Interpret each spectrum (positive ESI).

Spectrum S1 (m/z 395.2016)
86.097:35 = C5H12N+
164.109:13
233.149:36 = C10H21N2O4+
252.967:30
275.993:14
294.977:16
311.160:100 = C15H23N2O5+
312.163:23
341.170:15 = C16H25N2O6+
359.181:32 = C16H27N2O7+
Identity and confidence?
Ion C16H31N2O9+, likely [M+H]+ of C16H30N2O9; structure open. This scan alone may not settle the call. (p = 0.78). tR 0.8 min.

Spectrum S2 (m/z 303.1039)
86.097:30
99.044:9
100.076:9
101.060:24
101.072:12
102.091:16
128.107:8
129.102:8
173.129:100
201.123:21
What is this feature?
Fragments with one fitting formula: 86.097 C5H12N+. tR 0.8 min.

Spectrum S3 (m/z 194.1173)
84.081:11 = C5H10N+
135.044:57 = C8H7O2+
136.076:33 = C8H10NO+
137.061:17
144.102:11 = C7H14NO2+
150.055:46 = C8H8NO2+
153.055:23
178.014:9
178.050:65
194.118:100 = C11H16NO2+ (precursor)
Annotation?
Ion C11H16NO2+, likely [M+H]+ of C11H15NO2; structure open. (p = 0.84). tR 0.8 min.

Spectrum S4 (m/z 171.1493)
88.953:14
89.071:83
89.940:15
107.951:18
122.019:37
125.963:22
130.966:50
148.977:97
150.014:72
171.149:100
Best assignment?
Ion formula probably C9H19N2O+. This spectrum alone may not be enough to confirm it. Some main peaks are unassigned, so the spectrum may be mixed. tR 0.8 min.

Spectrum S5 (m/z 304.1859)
86.096:8 = C5H12N+
101.071:13 = C4H9N2O+
128.107:7 = C7H14NO+
129.104:8
159.093:8 = C10H11N2+
159.113:20 = C7H15N2O2+
173.129:100 = C8H17N2O2+
174.132:11
187.108:5 = C8H15N2O3+
201.123:21 = C9H17N2O3+
Annotation?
Ion C13H26N3O5+, likely [M+H]+ of C13H25N3O5; structure open. (p = 0.80). tR 0.8 min.

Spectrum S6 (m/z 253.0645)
98.975:2
104.107:2
136.022:7 = C7H6NS+
158.997:3
164.017:100 = C8H6NOS+
165.020:10
166.012:4
190.032:5 = C10H8NOS+
236.037:17 = C11H10NO3S+
237.041:3
Annotation?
Ion formula probably C11H13N2O3S+. (p = 0.83). tR 0.8 min.

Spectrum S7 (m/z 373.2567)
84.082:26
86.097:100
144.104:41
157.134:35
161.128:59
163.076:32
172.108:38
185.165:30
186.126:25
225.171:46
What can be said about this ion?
Fragments with one fitting formula: 86.097 C5H12N+, 84.082 C5H10N+. Tentative formulas, best first: C19H34N4NaO2+ 0.08. tR 0.8 min.

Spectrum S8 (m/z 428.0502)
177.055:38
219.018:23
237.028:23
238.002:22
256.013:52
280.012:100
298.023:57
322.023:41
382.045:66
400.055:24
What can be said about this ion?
Reads as metal adduct ion. (p = 0.63). tR 0.8 min.

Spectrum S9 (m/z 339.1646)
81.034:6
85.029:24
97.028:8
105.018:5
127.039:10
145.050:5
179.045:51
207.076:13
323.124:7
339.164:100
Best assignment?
Fragments with one fitting formula: 105.018 C3H5O4+, 85.029 C4H5O2+, 81.034 C5H5O+. Tentative formulas, best first: C15H23N4O5+ 0.26. tR 0.8 min.

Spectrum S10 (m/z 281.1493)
83.086:2 = C6H11+
104.053:2
110.071:5
121.028:4 = C7H5O2+
134.060:8 = C8H8NO+
164.036:2
176.071:4 = C10H10NO2+
235.144:23 = C13H19N2O2+
236.148:4
281.149:100 = C14H21N2O4+ (precursor)
Identity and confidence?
Ion formula probably C14H21N2O4+. (p = 0.90). tR 0.8 min.
Structure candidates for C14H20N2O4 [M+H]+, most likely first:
CCC(C)C(N=Cc1c(CO)cnc(C)c1O)C(=O)O 0.17
Val-Tyr, CC(C)C(N)C(=O)NC(Cc1ccc(O)cc1)C(=O)O 0.03
other 0.80

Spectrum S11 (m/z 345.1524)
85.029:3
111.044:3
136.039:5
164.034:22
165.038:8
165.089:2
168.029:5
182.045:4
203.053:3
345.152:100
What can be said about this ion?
Ion formula probably C14H26NaO8+. tR 0.9 min.

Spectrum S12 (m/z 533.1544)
130.050:29 = C5H8NO3+
162.055:52 = C9H8NO2+
171.011:33 = C7H7O3S+
177.033:93
196.043:100 = C9H10NO2S+
198.022:42 = C8H8NO3S+
208.061:30 = C10H10NO4+
210.022:36 = C9H8NO3S+
251.048:30
299.069:24 = C12H15N2O5S+
What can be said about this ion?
Ion C20H29N4O11S+, likely [M+H]+ of C20H28N4O11S; structure open. This scan alone may not settle the call. (p = 0.76). tR 0.9 min.

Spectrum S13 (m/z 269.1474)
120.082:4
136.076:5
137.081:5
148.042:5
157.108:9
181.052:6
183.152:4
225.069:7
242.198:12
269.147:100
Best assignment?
Ion formula C11H22N2NaO4+; adduct and structure open. Another ion of the same compound would help confirm this. tR 0.9 min.

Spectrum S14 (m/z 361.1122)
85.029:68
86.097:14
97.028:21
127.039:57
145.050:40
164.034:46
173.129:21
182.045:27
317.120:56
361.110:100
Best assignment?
Fragments with one fitting formula: 86.097 C5H12N+, 85.029 C4H5O2+. tR 0.9 min.

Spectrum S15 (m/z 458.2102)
140.068:10 = C5H11NNaO2+
183.074:10 = C6H12N2NaO3+
209.056:7
237.085:25 = C9H14N2NaO4+
296.158:38 = C12H23N3NaO4+
297.161:6
308.157:7 = C13H23N3NaO4+
338.169:36 = C14H25N3NaO5+
339.173:7
458.211:100 = C18H33N3NaO9+ (precursor)
Annotation?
Ion formula probably C18H33N3NaO9+. Another ion of the same compound would help confirm this. (p = 0.71). tR 1.0 min.

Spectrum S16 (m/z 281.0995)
110.071:4
120.066:10 = C4H10NO3+
120.080:4
134.060:5
136.062:100 = C5H6N5+
137.066:5
162.041:71 = C6H4N5O+
163.045:5
235.144:13
281.102:12 = C10H13N6O4+ (precursor)
Annotation?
[M+H]+ of C10H12N6O4; best candidate, uncertain: 3-hydroxy-2-(7H-purin-6-ylcarbamoylamino)butanoic acid, CC(O)C(NC(=O)Nc1ncnc2nc[nH]c12)C(=O)O. (p = 0.64). tR 1.0 min.
Structure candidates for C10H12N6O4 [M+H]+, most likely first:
3-hydroxy-2-(7H-purin-6-ylcarbamoylamino)butanoic acid, CC(O)C(NC(=O)Nc1ncnc2nc[nH]c12)C(=O)O 0.64
other 0.36

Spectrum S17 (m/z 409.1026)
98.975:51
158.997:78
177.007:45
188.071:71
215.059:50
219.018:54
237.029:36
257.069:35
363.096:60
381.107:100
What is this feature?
Reads as metal adduct ion. (p = 0.64). tR 1.0 min.

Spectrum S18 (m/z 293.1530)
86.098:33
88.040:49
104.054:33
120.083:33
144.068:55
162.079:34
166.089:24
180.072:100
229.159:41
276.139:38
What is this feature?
Ion formula C12H25N2O4S+; adduct and structure open. This scan alone may not settle the call. tR 1.0 min.

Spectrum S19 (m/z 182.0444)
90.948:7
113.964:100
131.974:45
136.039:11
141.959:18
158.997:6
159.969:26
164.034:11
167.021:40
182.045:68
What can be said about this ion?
Ion formula probably C8H8NO4+. This scan alone may not settle the call. Some main peaks are unassigned, so the spectrum may be mixed. tR 1.0 min.

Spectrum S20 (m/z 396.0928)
136.077:2
185.042:10 = C6H10NaO5+
219.022:3
234.037:18 = C9H9NNaO5+
235.044:3 = C8H11O8+
237.031:2
313.126:2
350.061:3 = C14H15NaO9+•
368.067:3
396.090:100 = C15H19NNaO10+ (precursor)
Best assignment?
Ion formula probably C15H19NNaO10+. (p = 0.73). tR 1.0 min.
Structure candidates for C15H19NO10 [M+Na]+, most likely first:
DIMBOA + O-Hex, COc1ccc2c(c1)OC(OC1OC(CO)C(O)C(O)C1O)C(=O)N2O 0.19
COC(=O)CC(C=CC(=O)O)=C(C#N)OC1OC(CO)C(O)C(O)C1O 0.04
other 0.77

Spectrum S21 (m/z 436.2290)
144.066:40 = C6H10NO3+
161.092:25 = C6H13N2O3+
164.107:27 = C10H14NO+
196.133:24 = C11H18NO2+
230.139:24 = C11H20NO4+
239.103:26 = C11H15N2O4+
352.187:100 = C17H26N3O5+
353.190:25
364.189:24 = C18H26N3O5+
382.197:69 = C18H28N3O6+
Which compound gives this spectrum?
Ion C18H34N3O9+, likely [M+H]+ of C18H33N3O9; structure open. (p = 0.76). tR 1.0 min.

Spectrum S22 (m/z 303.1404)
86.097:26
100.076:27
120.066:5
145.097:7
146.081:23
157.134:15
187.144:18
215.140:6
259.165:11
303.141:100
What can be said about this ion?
Fragments with one fitting formula: 120.066 C4H10NO3+, 86.097 C5H12N+. tR 1.1 min.

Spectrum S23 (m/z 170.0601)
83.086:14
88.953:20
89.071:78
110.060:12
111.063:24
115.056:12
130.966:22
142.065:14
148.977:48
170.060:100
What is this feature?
Ion formula probably C11H8NO+. Another ion of the same compound would help confirm this. Some main peaks are unassigned, so the spectrum may be mixed. tR 1.1 min.

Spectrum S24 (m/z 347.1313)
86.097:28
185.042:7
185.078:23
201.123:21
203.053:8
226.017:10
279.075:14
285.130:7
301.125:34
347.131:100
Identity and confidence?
Neutral losses: CH2O2 to 301.125, C6H10O5 to 185.078. Fragments with one fitting formula: 86.097 C5H12N+. tR 1.1 min.

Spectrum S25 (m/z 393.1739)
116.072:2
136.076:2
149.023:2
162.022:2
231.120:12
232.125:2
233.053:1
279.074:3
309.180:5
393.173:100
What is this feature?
Neutral losses: C6H10O5 to 231.120. tR 1.1 min.

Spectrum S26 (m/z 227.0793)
86.097:51
96.006:9 = C2H3NNaO2+
98.975:11
116.071:100 = C5H10NO2+
116.986:8
158.997:11
177.007:9
182.058:8 = C10H9NNaO+
194.045:34
227.079:30 = C11H12N2NaO2+ (precursor)
What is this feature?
Likely Tryptophan, NC(Cc1c[nH]c2ccccc12)C(=O)O (C11H12N2O2, [M+Na]+). Class: Indoles and derivatives. Another ion of the same compound would help confirm this. (p = 0.78). tR 1.1 min.

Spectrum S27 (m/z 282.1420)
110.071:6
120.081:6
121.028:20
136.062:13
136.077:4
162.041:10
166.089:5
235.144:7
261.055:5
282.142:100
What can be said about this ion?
No annotation. tR 1.1 min.

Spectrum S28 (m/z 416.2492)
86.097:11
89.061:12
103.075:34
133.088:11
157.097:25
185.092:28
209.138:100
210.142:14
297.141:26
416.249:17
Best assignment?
Fragments with one fitting formula: 89.061 C4H9O2+, 86.097 C5H12N+. tR 1.1 min.

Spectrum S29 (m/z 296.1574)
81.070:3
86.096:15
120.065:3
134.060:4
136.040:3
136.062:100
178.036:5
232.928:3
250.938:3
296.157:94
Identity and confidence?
Ion formula probably C12H23N3NaO4+. Another ion of the same compound would help confirm this. tR 1.1 min.

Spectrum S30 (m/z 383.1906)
136.062:7 = C7H8N2O+•
180.984:4
185.044:3
185.119:3 = C13H15N+•
275.096:5 = C7H16N4NaO6+
296.158:6 = C12H23N3NaO4+
339.169:4
353.180:26 = C14H26N4NaO5+
354.181:5
383.190:100 = C15H28N4NaO6+ (precursor)
Identity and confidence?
Ion C15H28N4NaO6+, likely [M+Na]+ of C15H28N4O6; structure open. This scan alone may not settle the call. (p = 0.71). tR 1.2 min.

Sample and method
Sample origin: Zea mays
Acquired on: Q-Exactive
Preparation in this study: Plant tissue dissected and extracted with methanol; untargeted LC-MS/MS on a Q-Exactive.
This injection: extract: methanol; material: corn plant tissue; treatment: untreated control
Dataset: Corn-Bacillus Interaction V
Keywords: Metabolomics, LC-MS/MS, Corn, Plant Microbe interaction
